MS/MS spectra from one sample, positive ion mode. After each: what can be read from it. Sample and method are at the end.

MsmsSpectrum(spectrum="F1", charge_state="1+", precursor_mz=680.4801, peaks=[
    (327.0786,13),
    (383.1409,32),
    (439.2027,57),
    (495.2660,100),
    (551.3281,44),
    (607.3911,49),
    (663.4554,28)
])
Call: [M+NH4]+ of C42H63O4P, probably Tris(2,4-di-tert-butylphenyl)phosphate, CC(C)(C)c1ccc(OP(=O)(Oc2ccc(C(C)(C)C)cc2C(C)(C)C)Oc2ccc(C(C)(C)C)cc2C(C)(C)C)c(C(C)(C)C)c1. Class: Organic phosphoric acids and derivatives. Estimated probability 0.84. tR 21.9 min.
Fragment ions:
- 663.4554: C42H64O4P+ (loss of NH3)
- 607.3911: C38H56O4P+ (loss of C4H11N)
- 551.3281: C34H48O4P+
- 495.2660: C30H40O4P+
- 439.2027: C26H32O4P+
- 383.1409: C22H24O4P+
- 327.0786: C18H16O4P+
Candidates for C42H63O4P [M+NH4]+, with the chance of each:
- Tris(2,4-di-tert-butylphenyl)phosphate, CC(C)(C)c1ccc(OP(=O)(Oc2ccc(C(C)(C)C)cc2C(C)(C)C)Oc2ccc(C(C)(C)C)cc2C(C)(C)C)c(C(C)(C)C)c1, p=0.84
- not listed, p=0.16

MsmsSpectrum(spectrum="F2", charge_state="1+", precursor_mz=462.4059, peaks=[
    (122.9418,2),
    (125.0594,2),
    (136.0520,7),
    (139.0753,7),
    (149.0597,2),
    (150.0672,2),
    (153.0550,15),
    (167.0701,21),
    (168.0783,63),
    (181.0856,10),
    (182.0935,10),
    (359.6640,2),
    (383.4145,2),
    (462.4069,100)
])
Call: Fragments with one fitting formula: 153.0550 C8H9O3+. Candidate ion formulas, none certain: C26H57NO3P+ 0.16. tR 22.3 min.

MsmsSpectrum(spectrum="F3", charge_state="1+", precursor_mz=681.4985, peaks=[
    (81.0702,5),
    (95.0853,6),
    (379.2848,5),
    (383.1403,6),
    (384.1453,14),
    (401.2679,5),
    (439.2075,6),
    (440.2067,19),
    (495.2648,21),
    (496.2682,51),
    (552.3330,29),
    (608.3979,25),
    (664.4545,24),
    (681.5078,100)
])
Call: Fragments with one fitting formula: 95.0853 C7H11+, 81.0702 C6H9+. tR 22.3 min.

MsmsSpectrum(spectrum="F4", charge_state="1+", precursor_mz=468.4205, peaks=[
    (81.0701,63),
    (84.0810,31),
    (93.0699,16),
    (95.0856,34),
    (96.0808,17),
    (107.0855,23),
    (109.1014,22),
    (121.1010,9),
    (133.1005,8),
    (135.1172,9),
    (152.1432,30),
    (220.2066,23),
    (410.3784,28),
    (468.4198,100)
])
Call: Ion C32H54NO+, likely [M+H]+ of C32H53NO; structure open. Class: Prenol lipids. Estimated probability 0.85. tR 22.3 min.
Fragment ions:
- 468.4198: precursor
- 410.3784: C29H48N+ (loss of C3H6O)
- 220.2066: C15H26N+
- 152.1432: C10H18N+
- 135.1172: C10H15+
- 133.1005: C10H13+
- 121.1010: C9H13+
- 109.1014: C8H13+
- 107.0855: C8H11+
- 96.0808: C6H10N+
- 95.0856: C7H11+
- 93.0699: C7H9+
- 84.0810: C5H10N+
- 81.0701: C6H9+

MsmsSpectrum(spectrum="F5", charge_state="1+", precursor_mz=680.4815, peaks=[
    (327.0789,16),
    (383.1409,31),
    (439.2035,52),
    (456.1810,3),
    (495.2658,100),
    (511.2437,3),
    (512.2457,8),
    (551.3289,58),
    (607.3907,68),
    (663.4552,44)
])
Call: [M+NH4]+ of C42H63O4P, probably Tris(2,4-di-tert-butylphenyl)phosphate, CC(C)(C)c1ccc(OP(=O)(Oc2ccc(C(C)(C)C)cc2C(C)(C)C)Oc2ccc(C(C)(C)C)cc2C(C)(C)C)c(C(C)(C)C)c1. Class: Organic phosphoric acids and derivatives. Estimated probability 0.84. tR 22.2 min.
Fragment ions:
- 663.4552: C42H64O4P+ (loss of NH3)
- 607.3907: C38H56O4P+ (loss of C4H11N)
- 551.3289: C34H48O4P+
- 495.2658: C30H40O4P+
- 439.2035: C26H32O4P+
- 383.1409: C22H24O4P+
Candidates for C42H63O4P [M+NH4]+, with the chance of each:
- Tris(2,4-di-tert-butylphenyl)phosphate, CC(C)(C)c1ccc(OP(=O)(Oc2ccc(C(C)(C)C)cc2C(C)(C)C)Oc2ccc(C(C)(C)C)cc2C(C)(C)C)c(C(C)(C)C)c1, p=0.84
- not listed, p=0.16

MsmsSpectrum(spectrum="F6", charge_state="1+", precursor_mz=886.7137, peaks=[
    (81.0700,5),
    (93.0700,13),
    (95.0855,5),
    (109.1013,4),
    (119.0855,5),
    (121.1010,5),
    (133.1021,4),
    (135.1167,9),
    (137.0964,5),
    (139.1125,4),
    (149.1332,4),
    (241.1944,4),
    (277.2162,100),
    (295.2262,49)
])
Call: Fragments with one fitting formula: 135.1167 C10H15+, 119.0855 C9H11+, 95.0855 C7H11+, 93.0700 C7H9+, 81.0700 C6H9+. tR 22.4 min.

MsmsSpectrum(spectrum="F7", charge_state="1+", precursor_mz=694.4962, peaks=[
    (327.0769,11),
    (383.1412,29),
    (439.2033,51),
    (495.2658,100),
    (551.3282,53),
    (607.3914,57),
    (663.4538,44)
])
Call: Losses from the precursor: CH5N to 663.4538. Candidate ion formulas, none certain: C43H69NO4P+ 0.10. tR 22.2 min.

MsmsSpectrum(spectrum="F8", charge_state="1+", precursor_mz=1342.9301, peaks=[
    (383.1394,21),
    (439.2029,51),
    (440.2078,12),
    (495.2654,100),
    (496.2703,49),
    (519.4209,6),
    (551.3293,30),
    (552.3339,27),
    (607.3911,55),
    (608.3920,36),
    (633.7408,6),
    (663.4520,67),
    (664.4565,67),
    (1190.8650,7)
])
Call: Tentative composition C84H130NO8P2+. This ion alone may not settle the call. Some main peaks are unassigned, so the spectrum may be mixed. tR 22.1 min.

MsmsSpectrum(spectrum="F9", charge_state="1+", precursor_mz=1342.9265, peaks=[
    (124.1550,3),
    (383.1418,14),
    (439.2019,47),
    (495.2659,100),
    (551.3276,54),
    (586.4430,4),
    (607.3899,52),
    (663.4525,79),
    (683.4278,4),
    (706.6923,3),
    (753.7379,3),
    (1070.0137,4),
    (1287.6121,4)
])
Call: Tentative composition C84H130NO8P2+. This ion alone may not settle the call. Some main peaks are unassigned, so the spectrum may be mixed. tR 22.0 min.

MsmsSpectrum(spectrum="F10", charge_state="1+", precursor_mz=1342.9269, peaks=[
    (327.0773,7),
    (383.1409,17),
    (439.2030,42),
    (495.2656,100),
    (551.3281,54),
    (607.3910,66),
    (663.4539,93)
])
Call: Tentative composition C84H130NO8P2+. This ion alone may not settle the call. Some main peaks are unassigned, so the spectrum may be mixed. tR 22.1 min.

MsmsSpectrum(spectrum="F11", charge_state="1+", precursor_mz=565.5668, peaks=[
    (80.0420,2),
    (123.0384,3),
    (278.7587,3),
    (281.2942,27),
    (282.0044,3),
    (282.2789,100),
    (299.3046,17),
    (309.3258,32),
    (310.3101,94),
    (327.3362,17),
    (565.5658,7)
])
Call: Tentatively N-[2-(hexadecanoylamino)ethyl]octadecanamide, CCCCCCCCCCCCCCCCCC(=O)NCCNC(=O)CCCCCCCCCCCCCCC or a related isomer (C36H72N2O2, [M+H]+). Class: Fatty Acyls. Estimated probability 0.52. tR 22.0 min.
Fragment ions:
- 565.5658: precursor
- 327.3362: C20H43N2O+
- 310.3101: C20H40NO+
- 309.3258: C20H41N2+
- 299.3046: C18H39N2O+
- 282.2789: C18H36NO+
- 281.2942: C18H37N2+
Candidates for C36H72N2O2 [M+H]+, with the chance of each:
- N-[2-(hexadecanoylamino)ethyl]octadecanamide, CCCCCCCCCCCCCCCCCC(=O)NCCNC(=O)CCCCCCCCCCCCCCC, p=0.43
- not listed, p=0.57

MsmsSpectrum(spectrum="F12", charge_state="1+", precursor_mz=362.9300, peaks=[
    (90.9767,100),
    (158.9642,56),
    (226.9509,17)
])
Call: Likely salt cluster ion: C2H9O10SNa6+. Estimated probability 0.97. tR 22.0 min.

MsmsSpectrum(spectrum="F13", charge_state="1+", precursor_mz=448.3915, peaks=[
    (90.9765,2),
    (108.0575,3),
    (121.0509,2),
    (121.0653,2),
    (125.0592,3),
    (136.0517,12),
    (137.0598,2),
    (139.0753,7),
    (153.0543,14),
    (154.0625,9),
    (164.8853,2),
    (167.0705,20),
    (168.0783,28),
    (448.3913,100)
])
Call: Fragments with one fitting formula: 121.0653 C8H9O+. Candidate ion formulas, none certain: C25H55NO3P+ 0.14. tR 22.2 min.

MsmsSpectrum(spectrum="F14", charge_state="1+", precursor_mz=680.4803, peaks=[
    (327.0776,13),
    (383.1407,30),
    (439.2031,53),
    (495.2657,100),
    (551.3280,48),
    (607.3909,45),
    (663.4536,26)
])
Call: [M+NH4]+ of C42H63O4P, probably Tris(2,4-di-tert-butylphenyl)phosphate, CC(C)(C)c1ccc(OP(=O)(Oc2ccc(C(C)(C)C)cc2C(C)(C)C)Oc2ccc(C(C)(C)C)cc2C(C)(C)C)c(C(C)(C)C)c1. Class: Organic phosphoric acids and derivatives. Estimated probability 0.84. tR 22.1 min.
Fragment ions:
- 663.4536: C42H64O4P+ (loss of NH3)
- 607.3909: C38H56O4P+ (loss of C4H11N)
- 551.3280: C34H48O4P+
- 495.2657: C30H40O4P+
- 439.2031: C26H32O4P+
- 383.1407: C22H24O4P+
- 327.0776: C18H16O4P+
Candidates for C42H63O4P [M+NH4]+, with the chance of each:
- Tris(2,4-di-tert-butylphenyl)phosphate, CC(C)(C)c1ccc(OP(=O)(Oc2ccc(C(C)(C)C)cc2C(C)(C)C)Oc2ccc(C(C)(C)C)cc2C(C)(C)C)c(C(C)(C)C)c1, p=0.84
- not listed, p=0.16

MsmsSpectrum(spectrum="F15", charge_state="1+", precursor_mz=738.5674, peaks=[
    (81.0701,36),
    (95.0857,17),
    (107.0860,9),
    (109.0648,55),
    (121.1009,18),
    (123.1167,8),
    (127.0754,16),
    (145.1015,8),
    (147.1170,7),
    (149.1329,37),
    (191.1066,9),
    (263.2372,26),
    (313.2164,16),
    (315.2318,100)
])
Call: Candidate ion formulas, none certain: C46H76NO6+ 0.60. The first would be C46H72O6 as [M+NH4]+. Under C46H76NO6+: fragments: 315.2318 C21H31O2+, 313.2164 C21H29O2+, 263.2372 C18H31O+, 191.1066 C12H15O2+, 149.1329 C11H17+, 147.1170 C11H15+, 145.1015 C11H13+, 127.0754 C7H11O2+, 123.1167 C9H15+, 121.1009 C9H13+, 109.0648 C7H9O+, 107.0860 C8H11+, 95.0857 C7H11+, 81.0701 C6H9+. tR 22.4 min.

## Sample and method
Organism or sample type: Fusarium culmorum
MS platform: Q-Exactive
Study design: Interaction between the fungus Fusarium culmorum and the bacterium Serratia plymuthica grown on PDA agar plates. Extracts from the interaction zone are compared with the monocultures and the medium alone using untargeted metabolomics.
Preparation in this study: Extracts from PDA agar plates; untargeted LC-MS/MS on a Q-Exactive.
Treatment: monoculture
Medium: PDA agar
Data set: Fusarium - Serratia Interaction
